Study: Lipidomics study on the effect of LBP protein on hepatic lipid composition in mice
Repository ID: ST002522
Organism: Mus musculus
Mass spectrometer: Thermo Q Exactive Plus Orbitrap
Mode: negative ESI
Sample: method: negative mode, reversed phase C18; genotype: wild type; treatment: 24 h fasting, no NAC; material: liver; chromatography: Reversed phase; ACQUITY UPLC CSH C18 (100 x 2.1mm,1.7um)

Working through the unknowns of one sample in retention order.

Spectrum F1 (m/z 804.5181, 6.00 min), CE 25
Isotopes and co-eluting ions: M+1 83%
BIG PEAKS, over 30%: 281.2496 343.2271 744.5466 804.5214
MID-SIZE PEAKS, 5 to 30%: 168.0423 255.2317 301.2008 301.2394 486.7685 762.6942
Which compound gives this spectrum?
The ion is C45H75NO9P-. This scan alone may not settle the call.

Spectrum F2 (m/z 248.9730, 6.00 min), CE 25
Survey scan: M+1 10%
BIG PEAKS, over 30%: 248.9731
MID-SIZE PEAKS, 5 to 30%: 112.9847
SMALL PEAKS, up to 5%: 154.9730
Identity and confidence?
Likely inorganic or metal-containing ion. This scan alone may not settle the call.

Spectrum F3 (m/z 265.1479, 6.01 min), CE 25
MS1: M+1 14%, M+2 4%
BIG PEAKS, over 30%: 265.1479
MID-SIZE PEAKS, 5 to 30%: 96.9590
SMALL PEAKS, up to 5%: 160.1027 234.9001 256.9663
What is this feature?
Ion formula probably C12H25O4S-.
Peaks:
  m/z 96.9590 HO4S- (C12H24 lost)
  m/z 265.1479 precursor
Candidates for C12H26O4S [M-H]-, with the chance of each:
  Dodecyl sulfate, CCCCCCCCCCCCOS(=O)(=O)O, p=30%
  none of these, p=70%

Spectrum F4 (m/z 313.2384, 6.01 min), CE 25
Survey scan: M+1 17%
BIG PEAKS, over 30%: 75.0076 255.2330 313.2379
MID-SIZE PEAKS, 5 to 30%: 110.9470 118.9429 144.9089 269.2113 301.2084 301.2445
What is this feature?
Likely formula C18H34O4 ([M-H]-, ion C18H33O4-).

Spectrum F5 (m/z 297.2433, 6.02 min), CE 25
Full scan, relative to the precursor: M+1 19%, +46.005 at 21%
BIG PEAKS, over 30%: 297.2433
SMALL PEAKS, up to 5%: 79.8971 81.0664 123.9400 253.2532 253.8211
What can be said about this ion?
Ion formula probably C18H33O3-.

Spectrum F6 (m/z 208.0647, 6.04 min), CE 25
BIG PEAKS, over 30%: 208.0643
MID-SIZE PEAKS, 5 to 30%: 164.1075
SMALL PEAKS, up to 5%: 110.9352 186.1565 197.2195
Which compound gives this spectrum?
Ion formula probably C7H14NO4S-. This scan alone may not settle the call.

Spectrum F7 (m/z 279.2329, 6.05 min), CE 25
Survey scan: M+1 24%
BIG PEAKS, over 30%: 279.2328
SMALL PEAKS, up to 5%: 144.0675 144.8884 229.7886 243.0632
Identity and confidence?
Ion formula probably C18H31O2-. May be an in-source fragment.

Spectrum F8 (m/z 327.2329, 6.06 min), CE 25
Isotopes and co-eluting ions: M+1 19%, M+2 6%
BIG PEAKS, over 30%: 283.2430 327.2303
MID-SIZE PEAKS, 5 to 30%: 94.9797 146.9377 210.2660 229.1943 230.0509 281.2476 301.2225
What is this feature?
Losses from the precursor: CO2 to 283.2430. Candidate ion formulas, none certain: C22H31O2- (score 0.20, explains 26%).

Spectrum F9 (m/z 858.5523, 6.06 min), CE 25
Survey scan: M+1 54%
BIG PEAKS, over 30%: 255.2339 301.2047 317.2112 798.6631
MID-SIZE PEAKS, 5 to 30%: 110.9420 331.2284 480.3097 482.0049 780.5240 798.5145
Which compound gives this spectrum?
Ion formula probably C45H81NO12P-. This scan alone may not settle the call.

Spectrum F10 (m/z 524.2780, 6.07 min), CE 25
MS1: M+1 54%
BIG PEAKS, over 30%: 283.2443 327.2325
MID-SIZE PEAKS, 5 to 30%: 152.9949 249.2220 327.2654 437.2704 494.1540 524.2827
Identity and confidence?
Likely formula C27H44NO7P ([M-H]-, ion C27H43NO7P-). Class: Glycerophospholipids.
Peaks:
  m/z 152.9949 C3H6O5P-
  m/z 249.2220 C17H29O-
  m/z 327.2325 C22H31O2- (C5H12NO5P lost)
  m/z 437.2704 C24H40NO4P-•
  m/z 524.2827 precursor

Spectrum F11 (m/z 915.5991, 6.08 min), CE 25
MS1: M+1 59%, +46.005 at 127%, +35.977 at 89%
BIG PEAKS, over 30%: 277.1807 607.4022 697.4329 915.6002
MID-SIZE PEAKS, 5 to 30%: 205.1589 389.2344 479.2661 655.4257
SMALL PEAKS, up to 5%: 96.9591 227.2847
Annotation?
The ion is C56H83O10-.

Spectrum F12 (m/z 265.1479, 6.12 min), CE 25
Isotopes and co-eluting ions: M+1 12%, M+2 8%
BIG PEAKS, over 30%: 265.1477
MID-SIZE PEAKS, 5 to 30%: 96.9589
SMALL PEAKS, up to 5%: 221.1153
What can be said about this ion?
Ion formula probably C12H25O4S-. This scan alone may not settle the call.

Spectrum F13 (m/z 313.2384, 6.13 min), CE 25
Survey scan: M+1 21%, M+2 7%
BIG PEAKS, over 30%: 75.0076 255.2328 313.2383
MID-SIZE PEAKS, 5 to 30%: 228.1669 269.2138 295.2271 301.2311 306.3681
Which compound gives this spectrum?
Likely formula C18H34O4 ([M-H]-, ion C18H33O4-).

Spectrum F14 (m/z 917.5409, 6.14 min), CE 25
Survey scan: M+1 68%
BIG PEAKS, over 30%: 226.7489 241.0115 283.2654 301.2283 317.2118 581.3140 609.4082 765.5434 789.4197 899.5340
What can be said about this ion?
Ion formula probably C47H82O15P-.

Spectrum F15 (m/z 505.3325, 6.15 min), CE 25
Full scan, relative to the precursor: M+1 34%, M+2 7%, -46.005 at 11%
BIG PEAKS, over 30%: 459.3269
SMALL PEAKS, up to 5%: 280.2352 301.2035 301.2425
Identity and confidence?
Ion formula probably C33H45O4-. This scan alone may not settle the call.
Peaks:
  m/z 459.3269 C32H43O2- (CH2O2 lost)

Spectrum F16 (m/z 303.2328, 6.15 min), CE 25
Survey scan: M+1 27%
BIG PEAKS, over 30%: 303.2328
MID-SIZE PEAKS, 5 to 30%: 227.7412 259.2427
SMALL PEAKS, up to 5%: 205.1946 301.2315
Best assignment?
The ion is C20H31O2-. May be an in-source fragment.

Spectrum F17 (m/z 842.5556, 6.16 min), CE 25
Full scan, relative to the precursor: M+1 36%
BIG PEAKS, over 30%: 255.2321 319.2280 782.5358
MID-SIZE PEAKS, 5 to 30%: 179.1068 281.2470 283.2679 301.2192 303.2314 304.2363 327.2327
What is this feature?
The ion is C45H81NO11P-.

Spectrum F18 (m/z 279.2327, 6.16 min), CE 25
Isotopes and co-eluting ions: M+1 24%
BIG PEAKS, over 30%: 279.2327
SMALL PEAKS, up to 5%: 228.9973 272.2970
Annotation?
Ion formula probably C18H31O2-. This scan alone may not settle the call.

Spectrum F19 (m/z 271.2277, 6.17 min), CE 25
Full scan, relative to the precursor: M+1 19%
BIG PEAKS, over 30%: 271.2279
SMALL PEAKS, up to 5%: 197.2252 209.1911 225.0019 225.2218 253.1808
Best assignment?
Ion formula probably C16H31O3-.

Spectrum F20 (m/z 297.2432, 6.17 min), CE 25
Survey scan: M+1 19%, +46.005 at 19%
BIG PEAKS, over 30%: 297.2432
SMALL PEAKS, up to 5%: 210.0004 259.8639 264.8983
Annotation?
The ion is C18H33O3-. This scan alone may not settle the call.

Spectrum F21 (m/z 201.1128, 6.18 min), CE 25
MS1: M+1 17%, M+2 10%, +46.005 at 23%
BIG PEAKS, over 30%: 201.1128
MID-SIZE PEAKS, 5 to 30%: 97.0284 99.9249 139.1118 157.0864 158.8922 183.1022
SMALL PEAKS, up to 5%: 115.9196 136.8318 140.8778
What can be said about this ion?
Ion formula probably C10H17O4-. This scan alone may not settle the call.
Peaks:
  m/z 139.1118 C9H15O- (CH2O3 lost)
  m/z 157.0864 C8H13O3- (C2H4O lost)
  m/z 183.1022 C10H15O3- (H2O lost)
  m/z 201.1128 precursor

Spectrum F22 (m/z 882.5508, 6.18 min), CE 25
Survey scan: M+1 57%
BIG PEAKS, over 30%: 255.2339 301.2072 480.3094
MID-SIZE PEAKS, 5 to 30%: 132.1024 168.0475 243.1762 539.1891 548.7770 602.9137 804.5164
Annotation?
Ion formula probably C47H81NO12P-.

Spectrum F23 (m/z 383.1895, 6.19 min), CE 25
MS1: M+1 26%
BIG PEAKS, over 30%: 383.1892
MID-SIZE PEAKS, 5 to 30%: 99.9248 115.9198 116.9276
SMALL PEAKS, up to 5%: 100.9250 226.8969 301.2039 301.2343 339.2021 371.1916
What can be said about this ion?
Reads as iron adduct ion (FeC16H38NO3Cl-).

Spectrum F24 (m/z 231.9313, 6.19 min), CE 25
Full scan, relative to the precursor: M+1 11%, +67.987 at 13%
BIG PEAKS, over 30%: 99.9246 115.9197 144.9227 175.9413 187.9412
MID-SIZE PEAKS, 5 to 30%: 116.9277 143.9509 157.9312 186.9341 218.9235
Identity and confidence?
Likely inorganic or metal-containing ion.

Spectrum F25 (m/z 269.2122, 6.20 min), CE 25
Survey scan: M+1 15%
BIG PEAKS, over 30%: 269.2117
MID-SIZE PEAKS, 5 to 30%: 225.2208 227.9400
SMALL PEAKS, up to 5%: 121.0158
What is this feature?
The ion is C16H29O3-. This scan alone may not settle the call.

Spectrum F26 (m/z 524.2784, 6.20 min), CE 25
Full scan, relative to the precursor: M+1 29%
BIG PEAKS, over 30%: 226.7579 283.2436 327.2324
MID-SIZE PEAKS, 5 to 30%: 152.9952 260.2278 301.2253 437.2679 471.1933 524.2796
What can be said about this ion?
Likely formula C27H44NO7P ([M-H]-, ion C27H43NO7P-). Class: Glycerophospholipids.
Peaks:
  m/z 152.9952 C3H6O5P-
  m/z 283.2436 C21H31-
  m/z 327.2324 C22H31O2- (C5H12NO5P lost)
  m/z 524.2796 precursor

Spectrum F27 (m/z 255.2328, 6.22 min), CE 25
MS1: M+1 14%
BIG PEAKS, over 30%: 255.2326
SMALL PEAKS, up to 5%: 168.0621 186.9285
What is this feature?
Likely inorganic or metal-containing ion. This scan alone may not settle the call.

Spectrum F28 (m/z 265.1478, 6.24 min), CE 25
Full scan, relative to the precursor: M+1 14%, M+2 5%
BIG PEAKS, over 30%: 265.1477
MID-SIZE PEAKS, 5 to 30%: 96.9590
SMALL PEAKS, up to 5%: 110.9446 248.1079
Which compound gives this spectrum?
Ion formula probably C12H25O4S-.

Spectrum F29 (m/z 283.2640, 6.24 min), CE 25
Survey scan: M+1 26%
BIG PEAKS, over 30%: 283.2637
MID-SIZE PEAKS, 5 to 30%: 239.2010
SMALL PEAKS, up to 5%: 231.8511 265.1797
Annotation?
Ion formula probably C18H35O2-. May be an in-source fragment.

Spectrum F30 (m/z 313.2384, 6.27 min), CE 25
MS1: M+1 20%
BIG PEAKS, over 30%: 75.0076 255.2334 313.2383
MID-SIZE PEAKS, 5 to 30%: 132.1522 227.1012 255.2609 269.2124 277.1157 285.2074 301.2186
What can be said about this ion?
Likely formula C18H34O4 ([M-H]-, ion C18H33O4-).
